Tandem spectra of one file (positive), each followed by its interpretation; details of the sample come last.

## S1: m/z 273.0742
58.0653|2.6
92.0493|2.6
105.0697|4.8 C8H9+
133.0646|26.9 C9H9O+
134.0680|2.8
135.0438|15.8 C8H7O2+
146.9737|3.2
161.0957|1.6
203.0001|1.8
229.0972|1.6
252.0714|2.4
255.1131|1.8
261.0204|9.5
273.0755|100.0 precursor
Likely formula C15H12O5 ([M+H]+, ion C15H13O5+). Estimated probability 0.77. It comes off at 2.6 min.
Possible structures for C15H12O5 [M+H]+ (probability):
  alternariol monomethyl ether, COc1cc(O)c2c(=O)oc3cc(O)cc(C)c3c2c1: 0.14
  Rubrofusarin, COc1cc(O)c2c(O)c3c(=O)cc(C)oc3cc2c1: 0.06
  not listed: 0.80

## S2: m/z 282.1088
69.0335|13.1 C4H5O+
69.0699|16.9 C5H9+
83.0854|14.9 C6H11+
97.1010|14.4 C7H13+
182.1172|17.8 C10H16NO2+ loss of C2N2O3
187.0751|57.0
194.1173|22.1 C11H16NO2+ loss of CN2O3
196.0714|57.4 C8H10N3O3+ loss of C4H6O2
198.0547|12.6
222.0215|100.0
236.1034|25.8 C11H14N3O3+ loss of CH2O2
237.1593|42.9
264.0978|53.6 C12H14N3O4+ loss of H2O
282.1074|96.8 precursor
Best ion formula, uncertain: C12H16N3O5+. This scan alone may not settle the call. Estimated probability 0.60. It comes off at 2.6 min.

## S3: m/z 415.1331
58.0653|15.2 C3H8N+
86.0962|5.0 C5H12N+
133.0645|4.9 C9H9O+
135.0439|18.1 C8H7O2+
163.0387|6.7 C9H7O3+
171.1490|4.2
256.1807|3.7
264.0651|12.0
268.0803|6.2
281.0687|2.9
302.1491|2.8
312.1703|10.6
383.1062|2.8 C15H16N6NaO5+ loss of CH4O
415.1328|100.0 precursor
Tentatively COC(=O)NC(C(=O)OC)C(O)Cc1c(C)nc2n(C)c3nc[nH]c3c(=O)n12 (C16H20N6O6, [M+Na]+). This ion alone may not settle the call. Estimated probability 0.61. It comes off at 2.6 min.

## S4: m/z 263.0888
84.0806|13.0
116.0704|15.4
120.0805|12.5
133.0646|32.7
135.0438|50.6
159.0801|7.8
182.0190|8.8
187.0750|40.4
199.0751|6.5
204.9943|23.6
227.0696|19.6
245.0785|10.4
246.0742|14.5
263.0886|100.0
Precursor loses H2O to 245.0785. By mass alone: 120.0805 C8H10N+, 116.0704 C5H10NO2+, 84.0806 C5H10N+. No formula scored well. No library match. It comes off at 2.6 min.

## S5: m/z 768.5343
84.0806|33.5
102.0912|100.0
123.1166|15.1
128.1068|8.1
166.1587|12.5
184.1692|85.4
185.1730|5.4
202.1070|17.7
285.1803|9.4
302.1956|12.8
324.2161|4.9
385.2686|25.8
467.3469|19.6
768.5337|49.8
By mass alone: 166.1587 C11H20N+, 128.1068 C7H14NO+, 123.1166 C9H15+, 102.0912 C5H12NO+, 84.0806 C5H10N+. No formula scored well. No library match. It comes off at 2.7 min.

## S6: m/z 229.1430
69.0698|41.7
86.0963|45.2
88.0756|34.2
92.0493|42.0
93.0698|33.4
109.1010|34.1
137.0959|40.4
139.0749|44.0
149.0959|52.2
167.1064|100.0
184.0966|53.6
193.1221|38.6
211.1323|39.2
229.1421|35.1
Precursor loses H2O to 211.1323, 2 H2O to 193.1221. By mass alone: 167.1064 C10H15O2+, 137.0959 C9H13O+, 109.1010 C8H13+, 93.0698 C7H9+, 92.0493 C6H6N+, 86.0963 C5H12N+, 69.0698 C5H9+. No formula scored well. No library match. It comes off at 2.7 min.

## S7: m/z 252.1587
86.0963|4.6 C5H12N+
110.0599|5.6 C6H8NO+
120.0806|6.4 C8H10N+
133.0646|4.3 C9H9O+
135.0439|3.3 C8H7O2+
154.0860|13.4 C8H12NO2+ loss of C6H10O
188.0694|2.5
190.1221|3.0 C12H16NO+ loss of C2H6O2
206.0806|10.3
211.1438|12.8
234.0759|2.9
234.1480|3.1 C14H20NO2+ loss of H2O
235.1068|2.9
252.1589|100.0 precursor
Best ion formula, uncertain: C14H22NO3+. Estimated probability 0.85. It comes off at 2.7 min.

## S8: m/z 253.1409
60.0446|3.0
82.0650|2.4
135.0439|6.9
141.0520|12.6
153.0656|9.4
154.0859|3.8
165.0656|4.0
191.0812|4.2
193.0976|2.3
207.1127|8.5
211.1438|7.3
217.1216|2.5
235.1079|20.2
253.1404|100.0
By mass alone: 82.0650 C5H8N+, 60.0446 C2H6NO+. No formula scored well. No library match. It comes off at 2.7 min.

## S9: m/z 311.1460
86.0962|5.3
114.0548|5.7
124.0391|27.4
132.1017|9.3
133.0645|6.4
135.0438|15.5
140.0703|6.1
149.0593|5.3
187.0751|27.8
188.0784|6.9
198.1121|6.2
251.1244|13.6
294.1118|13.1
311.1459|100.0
Precursor loses C2H4O2 to 251.1244. By mass alone: 140.0703 C7H10NO2+, 132.1017 C6H14NO2+, 124.0391 C6H6NO2+, 114.0548 C5H8NO2+, 86.0962 C5H12N+. No formula scored well. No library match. It comes off at 2.7 min.

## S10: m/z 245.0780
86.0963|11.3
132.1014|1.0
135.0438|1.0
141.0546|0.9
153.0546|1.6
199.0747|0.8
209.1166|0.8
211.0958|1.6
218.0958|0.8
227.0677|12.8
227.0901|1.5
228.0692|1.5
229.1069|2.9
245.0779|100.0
Precursor loses H2O to 227.0677. By mass alone: 153.0546 C8H9O3+, 141.0546 C7H9O3+, 86.0963 C5H12N+. No formula scored well. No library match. It comes off at 2.7 min.

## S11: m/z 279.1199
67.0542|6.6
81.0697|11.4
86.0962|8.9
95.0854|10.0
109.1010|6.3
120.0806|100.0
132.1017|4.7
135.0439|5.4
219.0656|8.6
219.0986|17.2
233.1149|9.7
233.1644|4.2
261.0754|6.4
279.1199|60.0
Precursor loses C2H4O2 to 219.0986. By mass alone: 120.0806 C8H10N+, 109.1010 C8H13+, 95.0854 C7H11+, 86.0962 C5H12N+, 81.0697 C6H9+, 67.0542 C5H7+. No formula scored well. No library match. It comes off at 2.7 min.

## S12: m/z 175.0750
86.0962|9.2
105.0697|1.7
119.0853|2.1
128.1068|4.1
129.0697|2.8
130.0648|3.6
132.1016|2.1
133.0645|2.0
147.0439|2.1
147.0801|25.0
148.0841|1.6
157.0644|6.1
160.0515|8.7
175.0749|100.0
Precursor loses H2O to 157.0644, CO to 147.0801, CH2O2 to 129.0697. By mass alone: 130.0648 C9H8N+, 129.0697 C10H9+, 128.1068 C7H14NO+, 119.0853 C9H11+, 105.0697 C8H9+, 86.0962 C5H12N+. No formula scored well. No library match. It comes off at 2.8 min.

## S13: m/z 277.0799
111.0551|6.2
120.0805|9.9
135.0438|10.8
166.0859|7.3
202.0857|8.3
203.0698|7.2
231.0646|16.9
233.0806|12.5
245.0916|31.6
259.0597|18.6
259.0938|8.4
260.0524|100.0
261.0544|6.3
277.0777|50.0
Probably not a sample metabolite as such: calcium adduct ion, CaC7H20NO6Na+. Estimated probability 0.62. It comes off at 2.8 min.

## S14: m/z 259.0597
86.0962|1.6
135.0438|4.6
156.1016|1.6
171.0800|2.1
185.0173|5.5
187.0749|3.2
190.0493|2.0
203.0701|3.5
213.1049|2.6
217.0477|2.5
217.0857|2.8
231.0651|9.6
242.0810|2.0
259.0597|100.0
Precursor loses CO to 231.0651. No formula scored well. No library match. It comes off at 2.8 min.

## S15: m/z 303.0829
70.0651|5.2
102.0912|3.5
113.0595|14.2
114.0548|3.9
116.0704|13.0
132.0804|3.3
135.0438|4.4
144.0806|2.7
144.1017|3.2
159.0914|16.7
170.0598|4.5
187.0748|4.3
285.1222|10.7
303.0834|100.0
By mass alone: 144.1017 C7H14NO2+, 116.0704 C5H10NO2+, 114.0548 C5H8NO2+, 113.0595 C6H9O2+, 102.0912 C5H12NO+, 70.0651 C4H8N+. Tentative formulas, best first: C12H19N2O3S2+ 0.16. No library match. It comes off at 2.8 min.

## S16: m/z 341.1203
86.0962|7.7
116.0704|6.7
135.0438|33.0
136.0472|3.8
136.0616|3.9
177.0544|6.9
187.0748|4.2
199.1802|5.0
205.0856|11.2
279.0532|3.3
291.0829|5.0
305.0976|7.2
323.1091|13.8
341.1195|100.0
Precursor loses H2O to 323.1091. By mass alone: 136.0616 C5H6N5+, 116.0704 C5H10NO2+, 86.0962 C5H12N+. No formula scored well. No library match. It comes off at 2.8 min.

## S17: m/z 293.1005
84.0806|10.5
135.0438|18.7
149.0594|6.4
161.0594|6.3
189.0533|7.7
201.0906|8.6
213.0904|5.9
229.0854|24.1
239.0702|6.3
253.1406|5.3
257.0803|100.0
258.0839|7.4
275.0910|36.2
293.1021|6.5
Precursor loses H2O to 275.0910, 2 H2O to 257.0803, CH2O2 + H2O to 229.0854. By mass alone: 84.0806 C5H10N+. No formula scored well. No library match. It comes off at 2.8 min.

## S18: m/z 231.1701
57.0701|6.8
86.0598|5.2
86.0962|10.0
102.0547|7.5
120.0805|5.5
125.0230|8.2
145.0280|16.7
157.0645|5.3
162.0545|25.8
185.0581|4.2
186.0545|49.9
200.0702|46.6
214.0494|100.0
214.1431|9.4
Ion formula C11H23N2O3+; adduct and structure open. This scan alone may not settle the call. Some main peaks are unassigned, so the spectrum may be mixed. It comes off at 2.8 min.

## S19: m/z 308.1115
70.0651|19.1 C4H8N+
104.1068|58.5
114.0547|13.9 C5H8NO2+
130.0649|69.6 C9H8N+
135.0438|28.6 C8H7O2+
142.0497|15.9 C6H8NO3+
149.0594|19.0 C9H9O2+
172.0753|18.4 C11H10NO+
176.0703|100.0 C10H10NO2+
187.0751|26.7 C12H11O2+
218.0802|16.9 C12H12NO3+ loss of C3H6O3
262.1072|19.0 C14H16NO4+ loss of CH2O2
286.0859|20.3
290.1015|14.4 C15H16NO5+ loss of H2O
Best ion formula, uncertain: C15H18NO6+. Estimated probability 0.59. It comes off at 2.8 min.

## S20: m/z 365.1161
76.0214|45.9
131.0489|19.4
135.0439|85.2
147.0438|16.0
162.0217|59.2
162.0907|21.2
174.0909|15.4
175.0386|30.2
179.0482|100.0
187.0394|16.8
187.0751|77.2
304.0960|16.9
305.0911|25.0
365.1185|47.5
Tentative formulas, best first: C17H21N2O5S+ 0.36. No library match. It comes off at 2.8 min.

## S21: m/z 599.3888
84.0806|32.1 C5H10N+
102.0911|11.6 C5H12NO+
123.1165|25.1 C9H15+
159.0648|13.2 C7H11O4+
166.1587|10.8 C11H20N+
184.1692|71.2 C11H22NO+
202.1070|12.4 C9H16NO4+
216.1226|93.6 C10H18NO4+
285.1802|9.4 C14H25N2O4+
298.2005|40.1 C16H28NO4+
302.1953|8.2 C15H28NO5+
385.2685|9.2 C20H37N2O5+
499.3004|10.8 C25H43N2O8+
599.3889|100.0 precursor
Best ion formula, uncertain: C31H55N2O9+. Estimated probability 0.67. It comes off at 2.8 min.

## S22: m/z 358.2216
81.0697|6.3 C6H9+
84.0806|2.3
87.0439|28.8 C4H7O2+
104.0704|4.2 C4H10NO2+
115.0387|4.5 C5H7O3+
123.1166|24.1 C9H15+
144.1016|100.0 C7H14NO2+
145.1051|4.0
170.1172|4.0 C9H16NO2+
358.2214|42.2 precursor
Likely formula C18H31NO6 ([M+H]+, ion C18H32NO6+). Estimated probability 0.71. It comes off at 2.8 min.

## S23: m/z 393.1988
84.0807|10.5 C5H10N+
102.0912|26.5 C5H12NO+
107.0102|9.3 C4H4NaO2+
116.1068|26.8 C6H14NO+
123.1166|9.2 C9H15+
124.0731|24.5 C5H11NNaO+
135.0438|8.5 C8H7O2+
149.0230|17.2 C8H5O3+
150.0264|9.5
153.0403|9.1
202.1071|7.6 C9H16NO4+
208.0940|100.0 C9H15NNaO3+
277.1154|7.3 C12H18N2NaO4+
393.2031|10.2 precursor
Best ion formula, uncertain: C18H30N2NaO6+. Estimated probability 0.88. It comes off at 2.9 min.

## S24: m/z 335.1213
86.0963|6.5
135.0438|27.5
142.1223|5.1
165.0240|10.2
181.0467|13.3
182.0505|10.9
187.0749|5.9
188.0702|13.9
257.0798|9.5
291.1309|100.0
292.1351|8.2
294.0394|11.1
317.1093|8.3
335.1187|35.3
Precursor loses CO2 to 291.1309. By mass alone: 142.1223 C8H16NO+, 86.0963 C5H12N+. No formula scored well. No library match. It comes off at 2.9 min.

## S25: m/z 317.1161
69.0334|51.6 C4H5O+
121.0281|100.0 C7H5O2+
147.0437|53.3 C9H7O2+
153.0544|26.3 C8H9O3+
156.1016|52.9 C8H14NO2+
171.0649|58.9 C8H11O4+
179.0335|57.0 C9H7O4+
188.0736|70.6 C8H14NO2S+
189.0542|52.0 C11H9O3+
229.1008|22.0 C10H17N2O2S+ loss of C3H4O3
231.0647|39.3
233.0439|66.7
257.0806|21.4
275.1054|56.6 C11H19N2O4S+ loss of C2H2O
Likely formula C13H20N2O5S ([M+H]+, ion C13H21N2O5S+). This scan alone may not settle the call. Estimated probability 0.86. It comes off at 2.9 min.

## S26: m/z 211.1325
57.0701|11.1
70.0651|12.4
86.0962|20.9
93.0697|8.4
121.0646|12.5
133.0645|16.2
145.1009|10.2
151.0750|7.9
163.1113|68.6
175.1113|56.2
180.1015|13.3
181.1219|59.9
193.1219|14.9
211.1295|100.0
Precursor loses H2O to 193.1219, CH2O to 181.1219, 2 H2O to 175.1113. By mass alone: 163.1113 C11H15O+, 151.0750 C9H11O2+, 145.1009 C11H13+, 121.0646 C8H9O+, 93.0697 C7H9+, 86.0962 C5H12N+, 57.0701 C4H9+. No formula scored well. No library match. It comes off at 2.9 min.

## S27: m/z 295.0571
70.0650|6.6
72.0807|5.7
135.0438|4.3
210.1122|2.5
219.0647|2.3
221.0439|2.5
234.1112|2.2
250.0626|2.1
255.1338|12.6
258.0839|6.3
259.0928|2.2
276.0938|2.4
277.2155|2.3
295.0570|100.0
By mass alone: 72.0807 C4H10N+, 70.0650 C4H8N+. No formula scored well. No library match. It comes off at 2.9 min.

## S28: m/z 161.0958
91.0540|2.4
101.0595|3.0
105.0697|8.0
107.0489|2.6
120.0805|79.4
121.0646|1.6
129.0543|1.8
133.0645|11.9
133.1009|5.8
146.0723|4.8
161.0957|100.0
Precursor loses C2H4 to 133.0645. By mass alone: 133.1009 C10H13+, 120.0805 C8H10N+, 105.0697 C8H9+. No formula scored well. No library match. It comes off at 2.9 min.

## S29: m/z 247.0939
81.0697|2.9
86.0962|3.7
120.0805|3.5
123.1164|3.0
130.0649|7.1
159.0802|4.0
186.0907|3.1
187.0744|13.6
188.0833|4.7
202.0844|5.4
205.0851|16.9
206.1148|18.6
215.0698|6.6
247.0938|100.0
By mass alone: 130.0649 C9H8N+, 123.1164 C9H15+, 86.0962 C5H12N+, 81.0697 C6H9+. No formula scored well. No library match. It comes off at 2.9 min.

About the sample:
Organism or sample type: Alternaria
Mass spectrometer: Q Exactive
Preparation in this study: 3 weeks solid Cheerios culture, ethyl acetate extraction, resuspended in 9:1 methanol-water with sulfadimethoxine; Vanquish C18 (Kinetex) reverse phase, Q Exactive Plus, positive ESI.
Sample metadata: extract: ethyl acetate; material: fungal culture extract; method: C18 reverse phase, positive ESI, Q Exactive; time: 3 weeks
Data set: Chemical and Genetic Fungal Diversity
